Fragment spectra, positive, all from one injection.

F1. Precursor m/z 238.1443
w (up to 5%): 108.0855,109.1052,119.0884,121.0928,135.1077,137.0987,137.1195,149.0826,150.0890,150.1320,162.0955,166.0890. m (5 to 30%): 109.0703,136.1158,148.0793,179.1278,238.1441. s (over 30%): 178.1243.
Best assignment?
Ion C13H20NO3+, likely [M+H]+ of C13H19NO3; structure open. A better scan would help confirm this. It comes off at 280 s.
Fragment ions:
  238.1441: precursor
  178.1243: C11H16NO+ loss of C2H4O2

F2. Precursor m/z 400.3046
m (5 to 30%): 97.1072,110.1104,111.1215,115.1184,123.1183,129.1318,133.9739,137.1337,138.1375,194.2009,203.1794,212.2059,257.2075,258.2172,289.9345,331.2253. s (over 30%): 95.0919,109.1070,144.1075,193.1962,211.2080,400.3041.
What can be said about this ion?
Low-mass fragments fit 137.1337 C10H17+, 123.1183 C9H15+. It comes off at 279 s.

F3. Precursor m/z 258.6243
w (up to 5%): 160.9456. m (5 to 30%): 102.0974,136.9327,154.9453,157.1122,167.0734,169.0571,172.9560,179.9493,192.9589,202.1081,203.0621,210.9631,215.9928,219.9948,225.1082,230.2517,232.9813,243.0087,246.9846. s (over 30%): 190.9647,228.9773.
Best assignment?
Reads as inorganic or metal-containing ion. It comes off at 342 s.

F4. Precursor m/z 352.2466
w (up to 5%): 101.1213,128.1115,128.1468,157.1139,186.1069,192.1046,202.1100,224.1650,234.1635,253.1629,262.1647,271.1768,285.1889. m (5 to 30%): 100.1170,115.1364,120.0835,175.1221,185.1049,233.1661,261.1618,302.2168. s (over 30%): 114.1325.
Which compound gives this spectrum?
Best ion formula, uncertain: C20H34NO4+. A better scan would help confirm this. Much of the strong signal is not assigned to this ion. It comes off at 212 s.

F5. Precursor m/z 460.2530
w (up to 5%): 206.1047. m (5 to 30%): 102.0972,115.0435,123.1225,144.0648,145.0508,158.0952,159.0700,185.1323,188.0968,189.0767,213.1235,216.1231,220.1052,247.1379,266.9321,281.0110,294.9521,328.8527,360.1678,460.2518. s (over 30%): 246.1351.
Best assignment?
Ion C22H38NO9+, likely [M+H]+ of C22H37NO9; structure open. A better scan would help confirm this. It comes off at 177 s.
Ranked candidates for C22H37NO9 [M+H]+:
  COC(=O)CCC(=O)OC1CC(C)(C)N(CCOC(=O)CCC(=O)OCCO)C(C)(C)C1 (in silico), p=0.15
  something else, p=0.85
Fragment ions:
  460.2518: precursor
  360.1678: C16H26NO8+
  246.1351: C11H20NO5+
  216.1231: C10H18NO4+
  206.1047: C8H16NO5+
  189.0767: C8H13O5+
  185.1323: C14H17+
  145.0508: C6H9O4+

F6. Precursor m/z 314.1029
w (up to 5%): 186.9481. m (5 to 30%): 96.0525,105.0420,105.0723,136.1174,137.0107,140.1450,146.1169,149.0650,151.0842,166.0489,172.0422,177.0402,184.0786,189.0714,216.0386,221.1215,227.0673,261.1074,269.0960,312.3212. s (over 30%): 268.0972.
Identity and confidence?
Ion C17H16NO5+, likely [M+H]+ of C17H15NO5; structure open. Class: Carboxylic acids and derivatives. A better scan would help confirm this. It comes off at 215 s.
Ranked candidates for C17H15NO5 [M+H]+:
  O=C(O)C(Cc1ccccc1)N1Cc2c(O)cc(O)cc2C1=O (in silico), p=0.16
  something else, p=0.84
Fragment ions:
  268.0972: C16H14NO3+ loss of CH2O2
  189.0714: C15H9+

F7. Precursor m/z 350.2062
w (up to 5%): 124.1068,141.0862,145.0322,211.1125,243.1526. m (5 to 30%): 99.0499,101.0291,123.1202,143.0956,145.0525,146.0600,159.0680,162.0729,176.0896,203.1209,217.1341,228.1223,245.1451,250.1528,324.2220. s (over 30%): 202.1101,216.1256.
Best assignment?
Best ion formula, uncertain: C18H28N3O4+. A better scan would help confirm this. It comes off at 186 s.
Ranked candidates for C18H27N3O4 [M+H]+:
  Ala-Phe-Leu, CC(C)CC(NC(=O)C(Cc1ccccc1)NC(=O)C(C)N)C(=O)O, p=0.09
  Ala-Phe-Ile, CCC(C)C(NC(=O)C(Cc1ccccc1)NC(=O)C(C)N)C(=O)O, p=0.05
  something else, p=0.86
Fragment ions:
  217.1341: C13H17N2O+
  216.1256: C10H18NO4+
  211.1125: C15H15O+
  202.1101: C12H14N2O+•
  146.0600: C9H8NO+
  145.0525: C9H7NO+•

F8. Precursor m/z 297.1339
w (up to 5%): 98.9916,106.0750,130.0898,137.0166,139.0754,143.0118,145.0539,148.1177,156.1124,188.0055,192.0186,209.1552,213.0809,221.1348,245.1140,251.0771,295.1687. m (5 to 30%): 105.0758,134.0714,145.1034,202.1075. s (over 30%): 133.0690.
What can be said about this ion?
The ion is C15H21O6+. A better scan would help confirm this. Much of the strong signal is not assigned to this ion. It comes off at 308 s.

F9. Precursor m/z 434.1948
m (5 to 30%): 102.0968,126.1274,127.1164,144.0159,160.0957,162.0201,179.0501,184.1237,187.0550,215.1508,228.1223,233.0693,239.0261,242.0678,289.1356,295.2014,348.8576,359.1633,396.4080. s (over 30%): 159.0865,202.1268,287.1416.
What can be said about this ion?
Ion C18H32N3O7S+, likely [M+H]+ of C18H31N3O7S; structure open. Class: Carboxylic acids and derivatives. A better scan would help confirm this. It comes off at 204 s.
Ranked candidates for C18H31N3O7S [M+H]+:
  CCCCCC(=O)CCSCC(NC(=O)CCC(N)C(=O)O)C(=O)NCC(=O)O (in silico), p=0.18
  something else, p=0.82
Fragment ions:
  359.1633: C16H27N2O5S+ loss of C2H5NO2
  295.2014: C16H27N2O3+
  287.1416: C16H19N2O3+
  242.0678: C10H12NO6+
  233.0693: C12H11NO4+•
  202.1268: C10H20NOS+
  126.1274: C8H16N+

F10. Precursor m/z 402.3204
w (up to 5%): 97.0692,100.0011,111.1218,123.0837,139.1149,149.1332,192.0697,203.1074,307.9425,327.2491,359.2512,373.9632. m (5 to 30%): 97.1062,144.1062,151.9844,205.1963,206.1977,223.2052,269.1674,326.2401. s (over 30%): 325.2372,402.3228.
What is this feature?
Best ion formula, uncertain: C22H44NO5+. It comes off at 273 s.
Fragment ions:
  402.3228: precursor
  325.2372: C19H33O4+ loss of C3H11NO
  205.1963: C15H25+
  203.1074: C13H15O2+
  149.1332: C11H17+

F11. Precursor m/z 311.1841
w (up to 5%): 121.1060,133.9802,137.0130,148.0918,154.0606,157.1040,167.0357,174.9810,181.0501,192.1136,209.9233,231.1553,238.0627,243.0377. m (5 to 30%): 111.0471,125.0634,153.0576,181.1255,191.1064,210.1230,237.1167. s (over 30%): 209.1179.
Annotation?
Best ion formula, uncertain: C17H27O5+. The call may need more than this one scan. It comes off at 304 s.
Fragment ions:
  209.1179: C12H17O3+
  191.1064: C12H15O2+
  181.0501: C9H9O4+

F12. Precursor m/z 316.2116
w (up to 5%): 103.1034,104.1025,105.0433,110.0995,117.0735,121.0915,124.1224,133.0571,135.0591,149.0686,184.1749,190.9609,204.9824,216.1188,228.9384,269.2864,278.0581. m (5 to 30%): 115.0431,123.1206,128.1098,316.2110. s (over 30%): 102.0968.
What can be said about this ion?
Best ion formula, uncertain: C16H30NO5+. A better scan would help confirm this. Much of the strong signal is not assigned to this ion. It comes off at 138 s.

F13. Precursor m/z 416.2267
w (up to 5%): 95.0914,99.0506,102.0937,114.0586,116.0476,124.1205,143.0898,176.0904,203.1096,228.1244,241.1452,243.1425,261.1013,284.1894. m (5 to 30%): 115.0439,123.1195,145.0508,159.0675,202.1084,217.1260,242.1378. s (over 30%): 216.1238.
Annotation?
Ion C20H34NO8+, likely [M+H]+ of C20H33NO8; structure open. A better scan would help confirm this. It comes off at 170 s.
Fragment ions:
  216.1238: C10H18NO4+
  202.1084: C9H16NO4+
  145.0508: C6H9O4+

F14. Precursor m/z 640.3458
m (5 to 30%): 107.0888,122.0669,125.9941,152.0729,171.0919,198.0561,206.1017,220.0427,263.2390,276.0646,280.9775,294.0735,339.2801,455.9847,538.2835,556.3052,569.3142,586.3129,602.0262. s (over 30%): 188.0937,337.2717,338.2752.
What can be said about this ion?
Best ion formula, uncertain: C29H55NO12P+. It comes off at 339 s.

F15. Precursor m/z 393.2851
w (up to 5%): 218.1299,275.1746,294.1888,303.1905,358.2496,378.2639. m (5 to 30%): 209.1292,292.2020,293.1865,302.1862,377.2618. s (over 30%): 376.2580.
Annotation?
The ion is C21H37N4O3+. This ion alone may not settle the call. It comes off at 311 s.

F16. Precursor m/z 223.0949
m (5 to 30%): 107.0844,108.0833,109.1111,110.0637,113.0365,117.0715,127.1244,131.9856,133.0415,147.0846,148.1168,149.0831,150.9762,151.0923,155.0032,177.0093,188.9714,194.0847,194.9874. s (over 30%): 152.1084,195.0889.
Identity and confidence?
Not annotated. It comes off at 219 s.

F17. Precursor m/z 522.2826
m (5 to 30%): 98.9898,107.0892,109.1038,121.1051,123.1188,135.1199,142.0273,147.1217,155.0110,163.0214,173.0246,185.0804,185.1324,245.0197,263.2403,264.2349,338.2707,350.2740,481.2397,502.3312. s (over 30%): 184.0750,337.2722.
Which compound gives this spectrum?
The ion is C24H45NO9P+. Class: Glycerophospholipids. A better scan would help confirm this. It comes off at 340 s.
Fragment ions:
  338.2707: C20H36NO3+
  264.2349: C17H30NO+
  185.1324: C14H17+
  184.0750: C5H15NO4P+
  155.0110: C3H8O5P+
  142.0273: C2H9NO4P+

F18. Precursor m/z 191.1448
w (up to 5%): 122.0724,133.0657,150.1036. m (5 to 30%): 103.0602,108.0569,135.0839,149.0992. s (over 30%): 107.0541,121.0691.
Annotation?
Losses from the precursor: C4H8 to 135.0839. Formula candidates: C10H23OS+ (71% of fragment height). It comes off at 311 s.

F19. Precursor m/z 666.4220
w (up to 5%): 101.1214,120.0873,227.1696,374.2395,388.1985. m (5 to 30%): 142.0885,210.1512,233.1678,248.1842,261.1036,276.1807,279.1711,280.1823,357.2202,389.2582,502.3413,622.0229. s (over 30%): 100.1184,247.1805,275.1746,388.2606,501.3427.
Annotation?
Ion C37H56N5O6+, likely [M+H]+ of C37H55N5O6; structure open. Class: Carboxylic acids and derivatives. It comes off at 271 s.
Fragment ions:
  502.3413: C27H44N5O4+
  501.3427: C28H45N4O4+
  388.2606: C22H34N3O3+
  374.2395: C16H32N5O5+
  357.2202: C21H29N2O3+
  280.1823: C18H22N3+
  279.1711: C15H23N2O3+
  261.1036: C17H13N2O+
  210.1512: C12H20NO2+

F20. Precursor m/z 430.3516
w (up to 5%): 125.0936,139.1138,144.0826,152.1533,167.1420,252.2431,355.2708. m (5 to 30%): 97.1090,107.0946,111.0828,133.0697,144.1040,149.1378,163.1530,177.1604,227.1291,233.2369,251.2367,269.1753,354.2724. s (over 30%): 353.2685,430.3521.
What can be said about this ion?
Best ion formula, uncertain: C24H48NO5+. It comes off at 305 s.

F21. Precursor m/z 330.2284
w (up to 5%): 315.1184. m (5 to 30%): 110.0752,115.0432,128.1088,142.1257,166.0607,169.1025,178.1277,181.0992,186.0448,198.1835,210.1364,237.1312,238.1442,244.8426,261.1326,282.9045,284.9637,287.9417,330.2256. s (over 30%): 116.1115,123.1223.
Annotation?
The ion is C17H32NO5+. A better scan would help confirm this. Much of the strong signal is not assigned to this ion. It comes off at 167 s.

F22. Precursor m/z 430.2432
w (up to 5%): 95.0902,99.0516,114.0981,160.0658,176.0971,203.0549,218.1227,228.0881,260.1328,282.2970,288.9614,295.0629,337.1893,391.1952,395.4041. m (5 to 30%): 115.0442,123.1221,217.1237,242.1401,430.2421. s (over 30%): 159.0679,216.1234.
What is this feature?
[M+H]+ of C21H35NO8, probably COC(=O)CCC(=O)OCCN1C(C)(C)CC(OC(=O)CCC(=O)OC)CC1(C)C. It comes off at 193 s.
Ranked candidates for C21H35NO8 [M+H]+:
  COC(=O)CCC(=O)OCCN1C(C)(C)CC(OC(=O)CCC(=O)OC)CC1(C)C, p=0.76
  something else, p=0.24
Fragment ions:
  430.2421: precursor
  242.1401: C12H20NO4+
  216.1234: C10H18NO4+
  159.0679: C10H9NO+•

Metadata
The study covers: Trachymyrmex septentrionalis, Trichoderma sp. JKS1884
Instrument: maXis
Time: day 4
Extract: dichloromethane:methanol 2:1
Material: ants
Treatment: Trichoderma sp. JKS1884
Dataset: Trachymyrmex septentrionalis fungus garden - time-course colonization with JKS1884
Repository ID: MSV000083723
